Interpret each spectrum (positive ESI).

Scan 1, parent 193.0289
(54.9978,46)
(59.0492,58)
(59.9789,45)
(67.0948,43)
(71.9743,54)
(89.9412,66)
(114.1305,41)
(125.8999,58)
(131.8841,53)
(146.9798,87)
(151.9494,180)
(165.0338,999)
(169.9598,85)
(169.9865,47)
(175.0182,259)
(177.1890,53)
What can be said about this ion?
Losses from the precursor: H2O to 175.0182, CO to 165.0338. Fragments with one fitting formula: 59.0492 C3H7O+. No confident formula. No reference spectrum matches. RT 17 s.

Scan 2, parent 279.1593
(89.9394,32)
(149.0233,999) [C8H5O3+]
(205.0854,61) [C12H13O3+]
(207.2534,31)
(225.1094,34)
(249.9933,36)
Identity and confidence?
Tentatively Dibutyl phthalate, CCCCOC(=O)c1ccccc1C(=O)OCCCC or a related isomer (C16H22O4, [M+H]+). Class: Benzene and substituted derivatives. RT 33 s.
Chance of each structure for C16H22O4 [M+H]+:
Dibutyl phthalate, CCCCOC(=O)c1ccccc1C(=O)OCCCC, p=0.39
other, p=0.61

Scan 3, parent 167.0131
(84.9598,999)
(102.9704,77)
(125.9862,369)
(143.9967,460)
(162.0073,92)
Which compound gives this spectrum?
Likely inorganic or metal-containing ion. RT 44 s.

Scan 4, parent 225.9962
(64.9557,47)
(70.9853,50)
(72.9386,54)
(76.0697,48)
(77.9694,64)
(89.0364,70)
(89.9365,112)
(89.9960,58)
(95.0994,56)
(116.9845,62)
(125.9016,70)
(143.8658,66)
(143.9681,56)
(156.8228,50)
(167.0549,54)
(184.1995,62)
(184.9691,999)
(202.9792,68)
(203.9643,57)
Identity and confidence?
Likely inorganic or metal-containing ion. RT 55 s.

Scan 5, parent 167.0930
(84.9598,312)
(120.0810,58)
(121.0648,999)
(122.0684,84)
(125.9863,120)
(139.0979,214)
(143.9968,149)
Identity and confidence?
Ion formula probably C7H11N4O+. This spectrum alone may not be enough to confirm it. RT 70 s.

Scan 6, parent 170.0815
(51.9466,39)
(70.0652,92) [C4H8N+]
(89.9372,35)
(108.0446,48) [C6H6NO+]
(110.0599,71) [C6H8NO+]
(111.0442,38)
(122.0602,111) [C7H8NO+]
(124.0755,51) [C7H10NO+]
(126.0550,46) [C6H8NO2+]
(128.0710,65) [C6H10NO2+]
(134.0600,999) [C8H8NO+]
(141.1021,66)
(141.1386,135)
(142.0297,39)
(143.8658,42)
(156.0093,39)
Annotation?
Tentatively pyridoxine, Cc1ncc(CO)c(CO)c1O or a related isomer (C8H11NO3, [M+H]+). RT 71 s.
Chance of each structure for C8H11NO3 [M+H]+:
pyridoxine, Cc1ncc(CO)c(CO)c1O, p=0.39
N-[5-(2-hydroxyethyl)furan-3-yl]acetamide, CC(=O)Nc1coc(CCO)c1, p=0.07
MR93B, CC(O)C(=Cc1cocn1)CO, p=0.03
other, p=0.51

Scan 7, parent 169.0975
(52.9276,51)
(66.9805,52)
(70.0651,671) [C4H8N+]
(71.0165,63)
(84.9598,133)
(85.0050,55)
(97.0716,59)
(98.0600,237) [C5H8NO+]
(102.0157,51)
(110.9510,56)
(111.0444,59) [C6H7O2+]
(120.9824,56)
(121.0760,72) [C7H9N2+]
(125.1077,96) [C7H13N2+]
(127.0502,72) [C5H7N2O2+]
(128.9080,64)
(129.1159,62)
(129.9458,48)
(141.1022,999) [C7H13N2O+]
(143.8715,58)
(154.0382,70)
Identity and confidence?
Tentatively Cyclo(-Ala-Pro), CC1N=C(O)C2CCCN2C1=O (C8H12N2O2, [M+H]+). Class: Carboxylic acids and derivatives. RT 79 s.
Chance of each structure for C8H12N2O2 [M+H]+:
Cyclo(-Ala-Pro), CC1N=C(O)C2CCCN2C1=O, p=0.64
CC1C(=O)NC(=O)C2CCCN12, p=0.03
other, p=0.33

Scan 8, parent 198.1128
(58.0879,31)
(60.9594,34)
(62.9192,39)
(81.0807,31)
(89.9363,53)
(98.9896,38)
(99.0919,47)
(118.1488,44)
(120.0810,44) [C8H10N+]
(122.0600,47) [C7H8NO+]
(122.0965,51) [C8H12N+]
(122.1091,32)
(123.0808,59) [C8H11O+]
(125.0710,303)
(127.0501,95)
(127.0867,361)
(136.0757,999) [C8H10NO+]
(138.0908,40) [C8H12NO+]
(141.0910,174) [C8H13O2+]
(143.8681,41)
(150.0913,383) [C9H12NO+]
(152.1067,56) [C9H14NO+]
(153.1022,972)
(155.0809,56)
(162.0913,422) [C10H12NO+]
(162.8034,35)
(163.0862,65)
Which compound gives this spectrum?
Likely formula C10H15NO3 ([M+H]+, ion C10H16NO3+). RT 101 s.

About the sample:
Organism listed for the study: Actinobacteria
Dataset: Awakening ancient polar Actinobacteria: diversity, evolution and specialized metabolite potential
